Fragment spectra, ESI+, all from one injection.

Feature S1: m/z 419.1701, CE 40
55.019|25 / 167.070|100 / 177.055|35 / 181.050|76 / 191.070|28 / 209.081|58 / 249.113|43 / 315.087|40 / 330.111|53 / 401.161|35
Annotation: Precursor loses H2O to 401.161. Observed at 327 s.

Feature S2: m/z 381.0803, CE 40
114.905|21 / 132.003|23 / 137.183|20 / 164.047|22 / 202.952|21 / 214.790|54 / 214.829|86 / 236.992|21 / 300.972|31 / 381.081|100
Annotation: Likely inorganic or metal-containing ion. Observed at 273 s.

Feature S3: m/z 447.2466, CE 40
70.066|4 C4H8N+ / 127.084|1 C4H12N2NaO+ / 197.116|1 C9H18NaO3+ / 214.113|3 / 315.156|3 / 347.095|2 / 411.286|2 / 429.236|5 C22H34N2NaO5+ (H2O lost) / 429.297|2 / 447.247|100 precursor
Annotation: Likely formula C22H36N2O6 ([M+Na]+, ion C22H36N2NaO6+). Observed at 329 s.

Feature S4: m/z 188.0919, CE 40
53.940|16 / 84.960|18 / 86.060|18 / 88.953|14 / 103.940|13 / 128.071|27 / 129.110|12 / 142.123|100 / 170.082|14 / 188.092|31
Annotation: Tentative composition C8H14NO4+. The spectrum may be mixed. Observed at 278 s.

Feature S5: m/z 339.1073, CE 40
117.034|13 C8H5O+ / 136.076|9 / 145.029|44 C9H5O2+ / 149.060|8 C9H9O2+ / 152.071|10 / 164.070|9 / 177.055|100 C10H9O3+ / 300.962|7 / 321.097|11 C16H17O7+ (H2O lost) / 339.105|33 precursor
Annotation: Tentatively HY-N2723, COc1cc(C=CC(=O)OCC2OC(O)C(O)C(O)C2O)ccc1O or a related isomer (C16H20O9, [M+H-H2O]+). Observed at 306 s.
Ranked candidates for C16H20O9 [M+H-H2O]+: HY-N2723, COc1cc(C=CC(=O)OCC2OC(O)C(O)C(O)C2O)ccc1O (0.19) | Feruloyl Hexoside, COc1cc(C=CC(=O)OC2OC(CO)C(O)C(O)C2O)ccc1O (0.14) | other (0.67)

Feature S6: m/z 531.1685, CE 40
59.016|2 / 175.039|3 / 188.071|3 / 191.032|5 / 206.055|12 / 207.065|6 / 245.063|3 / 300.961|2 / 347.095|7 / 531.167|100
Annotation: Precursor loses C12H20O10 to 207.065. Observed at 317 s.

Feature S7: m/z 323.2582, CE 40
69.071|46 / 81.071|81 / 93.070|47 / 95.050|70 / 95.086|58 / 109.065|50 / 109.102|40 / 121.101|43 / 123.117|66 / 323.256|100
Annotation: Fragments with one fitting formula: 123.117 C9H15+, 121.101 C9H13+, 109.102 C8H13+, 109.065 C7H9O+, 95.086 C7H11+, 95.050 C6H7O+, 93.070 C7H9+, 81.071 C6H9+, 69.071 C5H9+. The spectrum may be mixed. Observed at 342 s.

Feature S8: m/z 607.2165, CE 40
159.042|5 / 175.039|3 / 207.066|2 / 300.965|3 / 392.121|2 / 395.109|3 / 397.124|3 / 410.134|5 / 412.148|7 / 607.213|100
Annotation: Unassigned. Observed at 339 s.

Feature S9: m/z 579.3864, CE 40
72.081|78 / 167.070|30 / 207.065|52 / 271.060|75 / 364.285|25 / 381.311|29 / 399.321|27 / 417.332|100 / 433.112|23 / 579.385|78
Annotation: Fragments with one fitting formula: 72.081 C4H10N+. Observed at 329 s.

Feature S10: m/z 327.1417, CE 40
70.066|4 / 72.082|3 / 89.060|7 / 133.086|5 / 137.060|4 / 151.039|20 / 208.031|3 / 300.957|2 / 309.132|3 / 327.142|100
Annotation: Precursor loses H2O to 309.132. Fragments with one fitting formula: 89.060 C4H9O2+, 72.082 C4H10N+, 70.066 C4H8N+. Possible markers: 89.060 (polyethylene glycol unit), 70.066 (proline immonium). Observed at 319 s.

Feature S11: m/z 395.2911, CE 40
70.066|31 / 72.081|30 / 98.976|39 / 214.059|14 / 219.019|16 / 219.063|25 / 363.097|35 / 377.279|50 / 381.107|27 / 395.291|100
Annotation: Tentative composition C22H39N2O4+. The spectrum may be mixed. Observed at 324 s.

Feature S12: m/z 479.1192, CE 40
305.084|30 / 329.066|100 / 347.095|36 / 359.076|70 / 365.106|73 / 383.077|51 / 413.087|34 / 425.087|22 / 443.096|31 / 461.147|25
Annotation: Unassigned. The spectrum may be mixed. Observed at 323 s.

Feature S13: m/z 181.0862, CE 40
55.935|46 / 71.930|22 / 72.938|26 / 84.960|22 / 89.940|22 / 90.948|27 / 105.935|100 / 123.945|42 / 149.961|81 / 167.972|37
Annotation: Tentative composition C10H13O3+. The call may need more than this one scan. Much of the strong signal is not assigned to this ion. The spectrum may be mixed. Observed at 280 s.

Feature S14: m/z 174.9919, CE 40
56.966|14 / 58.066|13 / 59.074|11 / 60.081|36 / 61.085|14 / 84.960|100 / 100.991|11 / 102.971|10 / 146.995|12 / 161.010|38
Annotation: Unassigned. The spectrum may be mixed. Observed at 278 s.

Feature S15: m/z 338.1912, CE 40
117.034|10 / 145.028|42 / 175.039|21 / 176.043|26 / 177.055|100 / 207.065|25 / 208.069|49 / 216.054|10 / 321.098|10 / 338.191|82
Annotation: Tentatively Sinapoylagmatine, COc1cc(C=CC(=O)NCCCCN=C(N)N)cc(OC)c1O (C16H24N4O4, [M+H]+). What was isolated is the M+1 isotope of that ion. Observed at 320 s.

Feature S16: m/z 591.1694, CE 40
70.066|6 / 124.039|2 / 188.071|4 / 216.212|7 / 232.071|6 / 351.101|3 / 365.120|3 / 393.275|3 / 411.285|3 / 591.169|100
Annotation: Fragments with one fitting formula: 70.066 C4H8N+. Possible markers: 70.066 (proline immonium). Observed at 319 s.

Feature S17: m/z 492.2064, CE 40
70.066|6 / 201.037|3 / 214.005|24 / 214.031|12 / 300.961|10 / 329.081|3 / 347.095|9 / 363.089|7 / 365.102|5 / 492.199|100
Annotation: Fragments with one fitting formula: 70.066 C4H8N+. Possible markers: 70.066 (proline immonium). Observed at 301 s.

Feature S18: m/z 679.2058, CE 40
211.976|9 / 232.995|10 / 234.990|7 / 253.987|8 / 300.961|13 / 347.096|11 C12H20NaO10+ / 356.019|44 / 365.105|10 C12H22NaO11+ / 378.025|11 / 679.205|100 precursor
Annotation: Likely formula C26H40O19 ([M+Na]+, ion C26H40NaO19+). This scan alone may not settle the call. Observed at 285 s.

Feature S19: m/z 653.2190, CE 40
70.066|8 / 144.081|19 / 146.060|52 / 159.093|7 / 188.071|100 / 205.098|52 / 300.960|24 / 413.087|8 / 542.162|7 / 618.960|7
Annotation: Fragments with one fitting formula: 159.093 C10H11N2+, 144.081 C10H10N+, 70.066 C4H8N+. Observed at 314 s.

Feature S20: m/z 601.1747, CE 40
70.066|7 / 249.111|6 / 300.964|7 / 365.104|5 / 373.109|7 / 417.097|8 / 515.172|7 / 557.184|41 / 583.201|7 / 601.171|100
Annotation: Fragments with one fitting formula: 70.066 C4H8N+. Possible markers: 70.066 (proline immonium). Observed at 324 s.

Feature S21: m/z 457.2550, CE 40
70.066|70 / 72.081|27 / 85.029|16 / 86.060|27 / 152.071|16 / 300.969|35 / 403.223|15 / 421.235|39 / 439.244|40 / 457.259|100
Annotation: Candidate ion formulas, none certain: C22H37N2O8+ (82% of fragment height). Top candidate: [M+H]+ of C22H36N2O8. If C22H37N2O8+: main product ions: 439.244 C22H35N2O7+, 421.235 C22H33N2O6+, 403.223 C22H31N2O5+, 152.071 C8H10NO2+, 86.060 C4H8NO+, 85.029 C4H5O2+, 72.081 C4H10N+, 70.066 C4H8N+. Precursor loses 2 H2O to 421.235, 3 H2O to 403.223. Observed at 303 s.

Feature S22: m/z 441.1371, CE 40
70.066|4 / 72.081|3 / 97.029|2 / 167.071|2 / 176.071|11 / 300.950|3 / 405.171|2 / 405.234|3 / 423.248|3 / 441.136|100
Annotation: Fragments with one fitting formula: 97.029 C5H5O2+, 72.081 C4H10N+, 70.066 C4H8N+. Possible markers: 70.066 (proline immonium). Observed at 290 s.

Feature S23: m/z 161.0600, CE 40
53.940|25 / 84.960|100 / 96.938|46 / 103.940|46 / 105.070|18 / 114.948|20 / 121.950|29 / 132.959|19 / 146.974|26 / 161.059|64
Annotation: Fragments with one fitting formula: 105.070 C8H9+. The spectrum may be mixed. Observed at 283 s.

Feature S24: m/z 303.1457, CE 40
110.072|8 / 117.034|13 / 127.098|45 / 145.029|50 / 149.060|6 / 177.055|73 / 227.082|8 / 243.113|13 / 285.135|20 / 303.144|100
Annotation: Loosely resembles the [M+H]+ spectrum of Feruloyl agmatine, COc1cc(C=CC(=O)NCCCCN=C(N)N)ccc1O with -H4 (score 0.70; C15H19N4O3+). Candidate ion formulas, none certain: C15H19N4O3+ (95% of fragment height). Top candidate: [M+H]+ of C15H18N4O3. If C15H19N4O3+: fragments: 285.135 C15H17N4O2+, 243.113 C14H15N2O2+, 227.082 C13H11N2O2+, 177.055 C10H9O3+, 149.060 C9H9O2+, 145.029 C9H5O2+, 127.098 C5H11N4+, 117.034 C8H5O+, 110.072 C5H8N3+. Precursor loses H2O to 285.135. Observed at 315 s.

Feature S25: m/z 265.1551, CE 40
70.066|11 C4H8N+ / 117.034|11 C8H5O+ / 122.072|19 / 136.076|7 C8H10NO+ / 145.029|45 C9H5O2+ / 177.055|100 C10H9O3+ (C4H12N2 lost) / 235.175|12 / 244.180|15 / 248.127|7 / 265.154|44 precursor
Annotation: Tentatively Feruloylputrescine, COc1cc(C=CC(=O)NCCCCN)ccc1O (C14H20N2O3, [M+H]+). The spectrum may be mixed. Observed at 308 s.
Ranked candidates for C14H20N2O3 [M+H]+: Feruloylputrescine, COc1cc(C=CC(=O)NCCCCN)ccc1O (0.54) | COc1ccc(C=CC(=O)NCCCCN)cc1O (0.10) | other (0.36)

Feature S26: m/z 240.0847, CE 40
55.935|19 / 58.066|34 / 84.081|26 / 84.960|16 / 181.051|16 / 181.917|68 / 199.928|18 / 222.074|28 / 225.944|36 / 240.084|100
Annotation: Precursor loses H2O to 222.074. Fragments with one fitting formula: 84.081 C5H10N+, 58.066 C3H8N+. Possible markers: 84.081 (lysine or pipecolate immonium). The spectrum may be mixed. Observed at 275 s.

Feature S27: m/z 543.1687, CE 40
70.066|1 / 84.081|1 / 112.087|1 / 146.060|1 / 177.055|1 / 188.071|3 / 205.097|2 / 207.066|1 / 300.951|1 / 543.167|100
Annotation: Fragments with one fitting formula: 112.087 C5H10N3+, 84.081 C5H10N+, 70.066 C4H8N+. Possible markers: 84.081 (lysine or pipecolate immonium), 70.066 (proline immonium). Observed at 315 s.

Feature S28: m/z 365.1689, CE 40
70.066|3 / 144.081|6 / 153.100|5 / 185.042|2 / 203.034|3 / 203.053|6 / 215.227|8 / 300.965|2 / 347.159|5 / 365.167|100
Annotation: Precursor loses H2O to 347.159. Fragments with one fitting formula: 144.081 C10H10N+, 70.066 C4H8N+. Possible markers: 70.066 (proline immonium). The spectrum may be mixed. Observed at 313 s.

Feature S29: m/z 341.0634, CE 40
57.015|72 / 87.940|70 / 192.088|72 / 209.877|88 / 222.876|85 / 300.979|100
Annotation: Likely inorganic or metal-containing ion. Observed at 274 s.

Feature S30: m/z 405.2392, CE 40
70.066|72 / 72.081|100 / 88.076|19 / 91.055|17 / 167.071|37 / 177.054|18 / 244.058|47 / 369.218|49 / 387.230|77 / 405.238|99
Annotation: Candidate ion formulas, none certain: C22H33N2O5+ (75% of fragment height). Precursor loses H2O to 387.230, 2 H2O to 369.218. Fragments with one fitting formula: 91.055 C7H7+, 88.076 C4H10NO+, 72.081 C4H10N+, 70.066 C4H8N+. Possible markers: 91.055 (benzyl or tropylium), 70.066 (proline immonium). Observed at 327 s.

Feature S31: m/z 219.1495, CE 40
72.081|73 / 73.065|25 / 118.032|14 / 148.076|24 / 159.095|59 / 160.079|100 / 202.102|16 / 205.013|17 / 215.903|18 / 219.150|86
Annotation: Tentative composition C13H19N2O+. The spectrum may be mixed. Observed at 282 s.

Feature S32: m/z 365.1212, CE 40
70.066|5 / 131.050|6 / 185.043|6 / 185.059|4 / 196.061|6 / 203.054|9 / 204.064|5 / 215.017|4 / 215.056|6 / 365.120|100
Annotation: Precursor loses C6H12O6 to 185.059. Fragments with one fitting formula: 70.066 C4H8N+. Possible markers: 70.066 (proline immonium). Observed at 319 s.

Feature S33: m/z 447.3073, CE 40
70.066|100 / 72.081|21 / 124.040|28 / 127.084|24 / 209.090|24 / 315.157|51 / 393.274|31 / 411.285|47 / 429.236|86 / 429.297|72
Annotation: Precursor loses H2O to 429.297. Fragments with one fitting formula: 124.040 C6H6NO2+, 72.081 C4H10N+, 70.066 C4H8N+. Possible markers: 70.066 (proline immonium). The spectrum may be mixed. Observed at 324 s.

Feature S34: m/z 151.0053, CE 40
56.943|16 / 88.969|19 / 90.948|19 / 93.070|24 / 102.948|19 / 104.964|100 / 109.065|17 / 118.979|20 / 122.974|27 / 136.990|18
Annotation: Likely inorganic or metal-containing ion. The spectrum may be mixed. Observed at 349 s.

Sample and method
Organism: Triticum aestivum
Mass spectrometer: Thermo Q Exactive HF-X Orbitrap
Run details: material: grain; extract: 80% methanol; method: positive polarity, C18; strain: Zhoumai 22; sample source: wheat grains; cultivar: ZM22
Data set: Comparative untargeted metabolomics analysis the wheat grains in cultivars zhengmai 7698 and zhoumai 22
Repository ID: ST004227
